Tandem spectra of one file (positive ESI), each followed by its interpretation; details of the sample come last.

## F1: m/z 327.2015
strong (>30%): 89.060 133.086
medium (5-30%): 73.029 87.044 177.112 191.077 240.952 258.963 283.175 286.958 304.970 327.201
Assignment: Tentatively heptaethylene glycol, OCCOCCOCCOCCOCCOCCOCCO (C14H30O8, [M+H]+). Class: Organooxygen compounds. Estimated probability 0.57. Eluted at 0.2 min.
Ranked candidates for C14H30O8 [M+H]+: heptaethylene glycol, OCCOCCOCCOCCOCCOCCOCCO, p=57% | none of these, p=43%
Peak formulas, by exact mass: m/z 73.029 C3H5O2+ | m/z 87.044 C4H7O2+ | m/z 89.060 C4H9O2+ | m/z 133.086 C6H13O3+ loss of C8H18O5 | m/z 177.112 C8H17O4+ loss of C6H14O4 | m/z 283.175 C12H27O7+ loss of C2H4O | m/z 327.201 precursor

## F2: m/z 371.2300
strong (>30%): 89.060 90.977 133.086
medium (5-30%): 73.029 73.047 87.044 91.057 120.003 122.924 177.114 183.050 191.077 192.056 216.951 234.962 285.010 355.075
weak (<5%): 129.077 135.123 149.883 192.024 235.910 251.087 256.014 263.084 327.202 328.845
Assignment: Tentative composition C16H35O9+. A better scan would help confirm this. Eluted at 0.2 min.

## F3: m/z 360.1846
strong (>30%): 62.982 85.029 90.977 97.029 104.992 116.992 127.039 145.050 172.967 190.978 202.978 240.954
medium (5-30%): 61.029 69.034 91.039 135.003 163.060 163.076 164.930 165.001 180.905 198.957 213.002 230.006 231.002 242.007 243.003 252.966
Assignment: Tentative composition C13H30NO10+. A better scan would help confirm this. Some main peaks are unassigned, so the spectrum may be mixed. Eluted at 0.2 min.

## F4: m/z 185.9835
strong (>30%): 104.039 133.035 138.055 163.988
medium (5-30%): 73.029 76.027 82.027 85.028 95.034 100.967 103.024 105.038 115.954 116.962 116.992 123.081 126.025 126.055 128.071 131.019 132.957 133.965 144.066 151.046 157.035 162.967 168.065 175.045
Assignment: Reads as inorganic or metal-containing ion. A better scan would help confirm this. Estimated probability 0.78. Eluted at 0.3 min.

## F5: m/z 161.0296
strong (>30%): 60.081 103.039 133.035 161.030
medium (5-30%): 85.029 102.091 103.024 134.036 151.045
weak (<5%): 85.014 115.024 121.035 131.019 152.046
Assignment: Likely magnesium adduct ion: MgC4H9O5+. Estimated probability 0.94. Eluted at 0.3 min.

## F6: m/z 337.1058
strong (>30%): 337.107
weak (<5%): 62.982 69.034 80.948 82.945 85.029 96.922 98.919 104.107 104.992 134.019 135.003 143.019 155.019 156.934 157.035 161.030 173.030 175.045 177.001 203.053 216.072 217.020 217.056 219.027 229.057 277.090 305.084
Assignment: Tentative composition C18H18NaO5+. Another ion of the same compound would help confirm this. Eluted at 0.3 min.

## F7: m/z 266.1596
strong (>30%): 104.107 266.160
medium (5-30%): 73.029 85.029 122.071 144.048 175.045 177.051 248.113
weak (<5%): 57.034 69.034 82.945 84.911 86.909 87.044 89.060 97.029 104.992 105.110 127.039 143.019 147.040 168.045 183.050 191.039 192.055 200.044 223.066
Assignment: Likely formula C11H24NO6 ([M]+, ion C11H24NO6+). A better scan would help confirm this. Estimated probability 0.74. Eluted at 0.3 min.
Ranked candidates: C[N+](C)(C)CCOC1OC(CO)C(O)C(O)C1O as [M]+, p=28% | 5-aminopentyl beta-mannopyranoside, NCCCCCOC1OC(CO)C(O)C(O)C1O as [M+H]+, p=4% | none of these, p=68%
Peak formulas, by exact mass: m/z 73.029 C3H5O2+ loss of C8H19NO4 | m/z 85.029 C4H5O2+ loss of C7H19NO4 | m/z 87.044 C4H7O2+ loss of C7H17NO4 | m/z 97.029 C5H5O2+ loss of C6H19NO4 | m/z 104.107 C5H14NO+ loss of C6H10O5 | m/z 127.039 C6H7O3+ loss of C5H17NO3 | m/z 266.160 precursor

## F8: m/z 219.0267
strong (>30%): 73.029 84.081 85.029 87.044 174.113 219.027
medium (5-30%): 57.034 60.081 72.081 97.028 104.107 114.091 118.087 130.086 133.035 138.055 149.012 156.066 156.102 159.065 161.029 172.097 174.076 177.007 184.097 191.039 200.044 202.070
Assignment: Small ions: 85.029 C4H5O2+, 73.029 C3H5O2+, 57.034 C3H5O+. Often a marker: 85.029 (the acylcarnitine marker); isomers are possible. Formula: undetermined. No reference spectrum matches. Eluted at 0.3 min.

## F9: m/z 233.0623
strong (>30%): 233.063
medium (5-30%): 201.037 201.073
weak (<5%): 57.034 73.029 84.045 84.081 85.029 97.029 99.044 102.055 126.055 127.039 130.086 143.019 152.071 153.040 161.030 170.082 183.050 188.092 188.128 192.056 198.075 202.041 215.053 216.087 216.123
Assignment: Likely formula C7H14O7 ([M+Na]+, ion C7H14NaO7+). A better scan would help confirm this. Estimated probability 0.86. Eluted at 0.3 min.
Peak formulas, by exact mass: m/z 57.034 C3H5O+ loss of C4H9NaO6 | m/z 73.029 C3H5O2+ loss of C4H9NaO5 | m/z 85.029 C4H5O2+ loss of C3H9NaO5 | m/z 97.029 C5H5O2+ loss of C2H9NaO5 | m/z 99.044 C5H7O2+ loss of C2H7NaO5 | m/z 127.039 C6H7O3+ loss of CH7NaO4 | m/z 143.019 C2H7O7+ loss of C5H7Na | m/z 153.040 C4H9O6+ loss of C3H5NaO | m/z 183.050 C5H11O7+ loss of C2H3Na | m/z 201.037 C6H10NaO6+ loss of CH4O | m/z 215.053 C7H12NaO6+ loss of H2O | m/z 233.063 precursor

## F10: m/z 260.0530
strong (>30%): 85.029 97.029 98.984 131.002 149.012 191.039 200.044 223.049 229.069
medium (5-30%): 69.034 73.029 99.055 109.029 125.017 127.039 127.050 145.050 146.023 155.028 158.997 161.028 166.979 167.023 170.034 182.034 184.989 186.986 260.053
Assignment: Tentative composition C6H15NO8P+. Eluted at 0.3 min.

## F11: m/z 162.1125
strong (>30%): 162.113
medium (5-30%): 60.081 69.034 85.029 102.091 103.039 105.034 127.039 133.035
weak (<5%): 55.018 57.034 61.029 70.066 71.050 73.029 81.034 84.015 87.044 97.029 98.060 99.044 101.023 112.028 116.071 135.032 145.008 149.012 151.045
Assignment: Composition C7H16NO3+; not identified further. Estimated probability 1.00. Eluted at 0.3 min.
Peak formulas, by exact mass: m/z 55.018 C3H3O+ loss of C4H13NO2 | m/z 57.034 C3H5O+ loss of C4H11NO2 | m/z 60.081 C3H10N+ loss of C4H6O3 | m/z 61.029 C2H5O2+ loss of C5H11NO | m/z 69.034 C4H5O+ loss of C3H11NO2 | m/z 70.066 C4H8N+ loss of C3H8O3 | m/z 71.050 C4H7O+ loss of C3H9NO2 | m/z 73.029 C3H5O2+ loss of C4H11NO | m/z 81.034 C5H5O+ loss of C2H11NO2 | m/z 85.029 C4H5O2+ loss of C3H11NO | m/z 87.044 C4H7O2+ loss of C3H9NO | m/z 98.060 C5H8NO+ loss of C2H8O2 | m/z 99.044 C5H7O2+ loss of C2H9NO | m/z 102.091 C5H12NO+ loss of C2H4O2 | m/z 103.039 C4H7O3+ loss of C3H9N | m/z 116.071 C5H10NO2+ loss of C2H6O | m/z 162.113 precursor

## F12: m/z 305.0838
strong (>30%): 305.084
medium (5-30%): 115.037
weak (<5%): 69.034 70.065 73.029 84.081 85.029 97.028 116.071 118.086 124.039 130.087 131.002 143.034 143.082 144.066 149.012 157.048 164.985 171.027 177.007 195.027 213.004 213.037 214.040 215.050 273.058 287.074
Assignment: Likely formula C10H18O9 ([M+Na]+, ion C10H18NaO9+). A better scan would help confirm this. Estimated probability 0.71. Eluted at 0.3 min.
Peak formulas, by exact mass: m/z 69.034 C4H5O+ | m/z 73.029 C3H5O2+ | m/z 85.029 C4H5O2+ | m/z 97.028 C5H5O2+ | m/z 115.037 C3H8NaO3+ loss of C7H10O6 | m/z 143.034 C6H7O4+ loss of C4H11NaO5 | m/z 157.048 C5H10NaO4+ loss of C5H8O5 | m/z 171.027 C5H8NaO5+ loss of C5H10O4 | m/z 213.037 C7H10NaO6+ loss of C3H8O3 | m/z 273.058 C9H14NaO8+ loss of CH4O | m/z 287.074 C10H16NaO8+ loss of H2O | m/z 305.084 precursor

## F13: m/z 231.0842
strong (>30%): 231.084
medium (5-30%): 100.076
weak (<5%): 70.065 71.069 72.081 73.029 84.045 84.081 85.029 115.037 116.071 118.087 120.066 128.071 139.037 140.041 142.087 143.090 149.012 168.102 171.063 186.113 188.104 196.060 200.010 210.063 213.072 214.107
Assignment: Precursor loses C2H4O2 to 171.063. Small ions: 120.066 C4H10NO3+, 84.081 C5H10N+, 84.045 C4H6NO+, 73.029 C3H5O2+, 72.081 C4H10N+, 70.065 C4H8N+. Often a marker: 84.081 (lysine or pipecolate immonium), 84.045 (glutamate or glutamine fragment), 70.065 (proline immonium); isomers are possible. Formula: undetermined. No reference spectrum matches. Eluted at 0.3 min.

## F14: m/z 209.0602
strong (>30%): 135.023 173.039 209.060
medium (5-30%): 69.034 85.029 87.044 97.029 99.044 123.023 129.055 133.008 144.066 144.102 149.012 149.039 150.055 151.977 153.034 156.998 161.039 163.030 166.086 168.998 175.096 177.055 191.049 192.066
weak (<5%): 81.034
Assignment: Likely calcium adduct ion: CaC8H13N2O2+. Estimated probability 0.61. Eluted at 0.4 min.

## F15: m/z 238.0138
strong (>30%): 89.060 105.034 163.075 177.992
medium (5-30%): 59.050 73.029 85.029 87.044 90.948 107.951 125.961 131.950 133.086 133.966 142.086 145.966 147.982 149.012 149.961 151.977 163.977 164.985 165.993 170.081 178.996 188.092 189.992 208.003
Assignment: Likely iron adduct ion: FeC6H14O6+. Estimated probability 0.88. Eluted at 0.4 min.

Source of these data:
Source: Homo sapiens
MS platform: Q Exactive
Method: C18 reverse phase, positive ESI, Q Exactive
Material: feces
Time: day 4
Extract: ethanol-water (9:1)
